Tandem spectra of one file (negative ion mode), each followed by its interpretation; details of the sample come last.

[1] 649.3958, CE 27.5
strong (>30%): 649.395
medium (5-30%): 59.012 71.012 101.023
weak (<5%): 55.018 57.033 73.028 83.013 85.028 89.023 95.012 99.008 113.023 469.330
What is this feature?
Ranked ion formulas (unconfirmed): C37H53N4O6- (92% of fragment height).

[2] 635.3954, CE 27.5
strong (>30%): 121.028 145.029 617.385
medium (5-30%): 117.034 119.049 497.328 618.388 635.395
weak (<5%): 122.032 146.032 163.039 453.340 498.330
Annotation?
Losses from the precursor: H2O to 617.385. Ranked ion formulas (unconfirmed): C40H51N4O3- (84% of fragment height).

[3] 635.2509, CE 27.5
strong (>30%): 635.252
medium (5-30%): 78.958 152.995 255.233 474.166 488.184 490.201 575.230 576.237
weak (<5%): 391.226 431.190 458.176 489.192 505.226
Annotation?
The ion is C36H35N4O7-. Likely class: Tetrapyrroles and derivatives. Estimated probability 0.93.
Peak assignments: 635.252 = precursor; 576.237 = C34H32N4O5-•; 575.230 = C34H31N4O5- (loss of C2H4O2); 488.184 = C27H26N3O6-; 458.176 = C31H24NO3-; 431.190 = C30H25NO2-•; 391.226 = C24H29N3O2-•

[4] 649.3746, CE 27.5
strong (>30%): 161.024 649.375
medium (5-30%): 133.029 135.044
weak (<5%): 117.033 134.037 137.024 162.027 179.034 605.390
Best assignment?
Ranked ion formulas (unconfirmed): C40H49N4O4- (85% of fragment height).

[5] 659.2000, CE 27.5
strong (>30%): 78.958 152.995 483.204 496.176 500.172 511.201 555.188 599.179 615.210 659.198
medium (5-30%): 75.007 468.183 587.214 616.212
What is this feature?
Losses from the precursor: CO2 to 615.210, C2H4O2 to 599.179.

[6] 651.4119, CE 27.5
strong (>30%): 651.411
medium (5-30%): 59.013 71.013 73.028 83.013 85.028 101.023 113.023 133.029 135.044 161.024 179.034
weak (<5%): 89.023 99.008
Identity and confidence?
Best ion formula, uncertain: C36H59O10-.

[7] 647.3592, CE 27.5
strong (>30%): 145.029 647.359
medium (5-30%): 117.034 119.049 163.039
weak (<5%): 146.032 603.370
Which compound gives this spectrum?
Best ion formula, uncertain: C39H51O8-. Estimated probability 0.67.
Peak assignments: 647.359 = precursor; 163.039 = C9H7O3-; 145.029 = C9H5O2-

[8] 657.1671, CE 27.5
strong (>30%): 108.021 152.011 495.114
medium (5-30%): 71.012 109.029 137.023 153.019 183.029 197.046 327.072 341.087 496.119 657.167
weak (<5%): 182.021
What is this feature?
Losses from the precursor: C6H10O5 to 495.114. By mass alone: 108.021 C4H2N3O-.

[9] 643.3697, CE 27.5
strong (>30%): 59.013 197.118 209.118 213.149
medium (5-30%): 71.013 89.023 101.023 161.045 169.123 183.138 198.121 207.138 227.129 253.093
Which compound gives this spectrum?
Best ion formula, uncertain: C33H55O12-. Estimated probability 0.82.
Peak assignments: 253.093 = C9H17O8-; 227.129 = C12H19O4-; 213.149 = C12H21O3-; 209.118 = C12H17O3-; 197.118 = C11H17O3-; 183.138 = C11H19O2-; 169.123 = C10H17O2-

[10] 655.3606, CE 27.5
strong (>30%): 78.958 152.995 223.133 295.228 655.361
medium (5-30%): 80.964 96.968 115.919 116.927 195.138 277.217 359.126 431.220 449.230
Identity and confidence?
The ion is C34H56O10P-.

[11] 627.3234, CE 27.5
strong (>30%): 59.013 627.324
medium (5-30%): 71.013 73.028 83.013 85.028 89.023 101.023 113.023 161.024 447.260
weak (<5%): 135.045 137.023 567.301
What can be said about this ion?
Losses from the precursor: C6H12O6 to 447.260.

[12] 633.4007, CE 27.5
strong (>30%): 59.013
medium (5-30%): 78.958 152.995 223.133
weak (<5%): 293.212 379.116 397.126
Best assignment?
Best ion formula, uncertain: C36H57O9-.

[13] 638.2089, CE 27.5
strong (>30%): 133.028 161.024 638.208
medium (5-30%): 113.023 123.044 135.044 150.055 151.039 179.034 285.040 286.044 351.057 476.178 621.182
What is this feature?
Losses from the precursor: NH3 to 621.182.

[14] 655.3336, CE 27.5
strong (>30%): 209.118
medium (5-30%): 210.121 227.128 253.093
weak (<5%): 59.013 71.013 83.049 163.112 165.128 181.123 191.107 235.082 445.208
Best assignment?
C33H51O13-; most likely C33H52O13 as [M-H]-. No structure assigned. Estimated probability 0.75.
Peak assignments: 445.208 = C21H33O10-; 253.093 = C9H17O8-; 227.128 = C12H19O4-; 209.118 = C12H17O3-; 191.107 = C12H15O2-

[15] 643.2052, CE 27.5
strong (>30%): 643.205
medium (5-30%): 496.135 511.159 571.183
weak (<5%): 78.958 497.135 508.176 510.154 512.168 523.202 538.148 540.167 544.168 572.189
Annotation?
Best ion formula, uncertain: C33H31N4O10-. Estimated probability 0.56.
Peak assignments: 643.205 = precursor; 571.183 = C30H27N4O8- (loss of C3H4O2); 540.167 = C31H26NO8-; 538.148 = C26H24N3O10-; 523.202 = C32H29NO6-•; 512.168 = C25H26N3O9-; 511.159 = C25H25N3O9-•; 508.176 = C31H26NO6-; 497.135 = C28H21N2O7-; 496.135 = C24H22N3O9-

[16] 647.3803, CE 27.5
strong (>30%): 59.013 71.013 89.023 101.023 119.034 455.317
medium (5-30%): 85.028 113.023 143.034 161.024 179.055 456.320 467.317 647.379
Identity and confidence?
Losses from the precursor: C6H12O6 to 467.317. Ranked ion formulas (unconfirmed): C37H51N4O6- (97% of fragment height).

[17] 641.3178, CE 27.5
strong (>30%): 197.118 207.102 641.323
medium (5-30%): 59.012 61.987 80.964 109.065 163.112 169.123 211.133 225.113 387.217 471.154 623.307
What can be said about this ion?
Best ion formula, uncertain: C32H49O13-. Estimated probability 0.76.
Peak assignments: 641.323 = precursor; 623.307 = C32H47O12- (loss of H2O); 387.217 = C23H31O5-; 225.113 = C12H17O4-; 211.133 = C12H19O3-; 207.102 = C12H15O3-; 197.118 = C11H17O3-; 169.123 = C10H17O2-; 163.112 = C11H15O-

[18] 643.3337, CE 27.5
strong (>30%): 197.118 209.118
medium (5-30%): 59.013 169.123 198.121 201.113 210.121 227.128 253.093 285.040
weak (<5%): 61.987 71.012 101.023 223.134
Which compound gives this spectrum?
C32H51O13-; most likely C32H52O13 as [M-H]-. No structure assigned. Estimated probability 0.71.
Peak assignments: 285.040 = C15H9O6-; 253.093 = C9H17O8-; 227.128 = C12H19O4-; 223.134 = C13H19O3-; 209.118 = C12H17O3-; 201.113 = C10H17O4-; 197.118 = C11H17O3-; 169.123 = C10H17O2-

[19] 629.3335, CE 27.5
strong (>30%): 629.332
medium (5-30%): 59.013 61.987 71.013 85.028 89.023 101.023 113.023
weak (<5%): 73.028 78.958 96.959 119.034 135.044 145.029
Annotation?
Best ion formula, uncertain: C36H45N4O6-. Estimated probability 0.57.
Peak assignments: 629.332 = precursor; 135.044 = C6H5N3O-•; 113.023 = C3H3N3O2-•

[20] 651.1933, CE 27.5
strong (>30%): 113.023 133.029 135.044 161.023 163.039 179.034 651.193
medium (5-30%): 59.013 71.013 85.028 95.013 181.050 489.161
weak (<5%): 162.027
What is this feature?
Ranked ion formulas (unconfirmed): C31H31N4O12- (95% of fragment height).

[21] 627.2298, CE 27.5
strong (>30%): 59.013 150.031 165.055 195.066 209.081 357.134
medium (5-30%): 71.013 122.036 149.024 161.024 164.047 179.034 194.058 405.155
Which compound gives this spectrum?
By mass alone: 150.031 C6H4N3O2-, 122.036 C5H4N3O-. Ranked ion formulas (unconfirmed): C30H35N4O11- (97% of fragment height).

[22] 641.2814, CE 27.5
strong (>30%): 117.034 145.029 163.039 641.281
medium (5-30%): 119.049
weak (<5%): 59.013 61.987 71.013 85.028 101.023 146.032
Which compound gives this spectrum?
[M-H]- of C31H46O14; a weak lead is CC(=CCOC1OC(CO)C(OC(=O)C=Cc2ccc(O)cc2)C(OC2OC(C)C(O)C(O)C2O)C1O)CCC(O)C(C)(C)O or something close to it. Estimated probability 0.52.
Peak assignments: 641.281 = precursor; 163.039 = C9H7O3-; 145.029 = C9H5O2-
Ranked candidates for C31H46O14 [M-H]-: CC(=CCOC1OC(CO)C(OC(=O)C=Cc2ccc(O)cc2)C(OC2OC(C)C(O)C(O)C2O)C1O)CCC(O)C(C)(C)O (0.08); CC(=CCOC1OC(CO)C(OC(=O)C=Cc2ccc(O)cc2)C(OC2OC(C)C(O)C(O)C2O)C1O)CCCC(C)(C)OO (in silico) (0.04); something else (0.88)

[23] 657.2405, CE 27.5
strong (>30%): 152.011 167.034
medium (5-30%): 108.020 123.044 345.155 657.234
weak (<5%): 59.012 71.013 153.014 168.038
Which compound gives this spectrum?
By mass alone: 108.020 C4H2N3O-. Ranked ion formulas (unconfirmed): C31H37N4O12- (92% of fragment height).

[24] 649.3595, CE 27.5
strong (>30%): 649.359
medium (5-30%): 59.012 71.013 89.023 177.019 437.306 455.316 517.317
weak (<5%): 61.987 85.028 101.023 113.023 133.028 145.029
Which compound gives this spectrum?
The ion is C35H53O11-.

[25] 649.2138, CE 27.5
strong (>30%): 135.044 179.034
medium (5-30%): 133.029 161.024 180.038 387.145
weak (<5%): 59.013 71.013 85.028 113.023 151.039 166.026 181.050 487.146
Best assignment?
Best ion formula, uncertain: C32H33N4O11-. Estimated probability 0.55.
Peak assignments: 387.145 = C21H23O7-; 179.034 = C9H7O4-; 151.039 = C8H7O3-; 135.044 = C6H5N3O-•

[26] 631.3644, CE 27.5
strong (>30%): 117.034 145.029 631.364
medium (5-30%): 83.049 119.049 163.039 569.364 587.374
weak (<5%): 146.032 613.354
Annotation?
Ranked ion formulas (unconfirmed): C40H47N4O3- (82% of fragment height).

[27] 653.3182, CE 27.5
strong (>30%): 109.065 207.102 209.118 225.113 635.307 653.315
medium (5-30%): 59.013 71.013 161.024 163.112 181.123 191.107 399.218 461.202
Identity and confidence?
C33H49O13-; most likely C33H50O13 as [M-H]-. No structure assigned. Estimated probability 0.75.
Peak assignments: 653.315 = precursor; 635.307 = C33H47O12- (loss of H2O); 461.202 = C21H33O11-; 399.218 = C24H31O5-; 225.113 = C12H17O4-; 209.118 = C12H17O3-; 207.102 = C12H15O3-; 191.107 = C12H15O2-; 181.123 = C11H17O2-; 161.024 = C9H5O3-

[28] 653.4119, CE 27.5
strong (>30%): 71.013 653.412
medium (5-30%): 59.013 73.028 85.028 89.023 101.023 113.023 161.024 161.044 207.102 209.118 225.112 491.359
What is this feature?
Losses from the precursor: C6H10O5 to 491.359. Ranked ion formulas (unconfirmed): C33H57N4O9- (97% of fragment height).

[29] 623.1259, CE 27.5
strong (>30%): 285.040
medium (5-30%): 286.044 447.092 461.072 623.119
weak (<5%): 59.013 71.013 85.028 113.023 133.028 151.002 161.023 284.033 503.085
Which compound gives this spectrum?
[M-H]- of C27H28O17; a weak lead is Luteolin 7-glucuronide-3'-glucoside, O=C(O)C1OC(Oc2cc(O)c3c(=O)cc(-c4ccc(O)c(OC5OC(CO)C(O)C(O)C5O)c4)oc3c2)C(O)C(O)C1O or something close to it. Likely class: Flavonoids. Estimated probability 0.53.
Peak assignments: 623.119 = precursor; 461.072 = C21H17O12-; 447.092 = C21H19O11-; 285.040 = C15H9O6-
Ranked candidates for C27H28O17 [M-H]-: Luteolin 4'-glucoside 7-galacturonide, O=C(O)C1OC(Oc2cc(O)c3c(=O)cc(-c4ccc(OC5OC(CO)C(O)C(O)C5O)c(O)c4)oc3c2)C(O)C(O)C1O (0.30); O=C(O)C1OC(Oc2cc(-c3cc(=O)c4c(O)cc(OC5OC(CO)C(O)C(O)C5O)cc4o3)ccc2O)C(O)C(O)C1O (0.14); Luteolin 7-glucuronide-3'-glucoside, O=C(O)C1OC(Oc2cc(O)c3c(=O)cc(-c4ccc(O)c(OC5OC(CO)C(O)C(O)C5O)c4)oc3c2)C(O)C(O)C1O (0.09); something else (0.47)

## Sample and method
Study organism: Catalpa ovata
Instrument: Q Exactive
Project: Reference metabolome of Catalpa ovata, several tissues, redundant spectra removed
